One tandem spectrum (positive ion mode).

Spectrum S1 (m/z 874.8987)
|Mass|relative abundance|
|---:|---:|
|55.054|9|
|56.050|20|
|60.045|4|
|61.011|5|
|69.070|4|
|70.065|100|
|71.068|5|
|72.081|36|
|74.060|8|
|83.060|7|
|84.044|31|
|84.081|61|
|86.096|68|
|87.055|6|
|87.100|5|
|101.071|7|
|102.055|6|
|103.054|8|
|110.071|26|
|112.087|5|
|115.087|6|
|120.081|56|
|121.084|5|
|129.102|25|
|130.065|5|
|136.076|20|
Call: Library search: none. No formula scored well. Small ions: 136.076 C8H10NO+, 129.102 C6H13N2O+, 120.081 C8H10N+, 115.087 C5H11N2O+, 110.071 C5H8N3+, 103.054 C8H7+, 102.055 C4H8NO2+, 101.071 C4H9N2O+, 87.055 C3H7N2O+, 86.096 C5H12N+, 84.081 C5H10N+, 84.044 C4H6NO+, 83.060 C4H7N2+, 74.060 C3H8NO+, 72.081 C4H10N+, 70.065 C4H8N+, 56.050 C3H6N+, 55.054 C4H7+. RT 317 s.

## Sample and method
Organism: Mus musculus
Mass spectrometer: Q Exactive
Study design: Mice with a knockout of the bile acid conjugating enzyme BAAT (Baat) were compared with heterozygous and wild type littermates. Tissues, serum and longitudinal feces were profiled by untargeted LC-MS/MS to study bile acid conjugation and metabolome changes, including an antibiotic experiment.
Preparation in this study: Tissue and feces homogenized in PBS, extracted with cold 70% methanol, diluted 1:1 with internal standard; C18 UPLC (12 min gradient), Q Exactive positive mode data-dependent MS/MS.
Material: liver
Extract: 70% methanol
Genotype: wild type
Study: BAAT knockout mouse metabolome
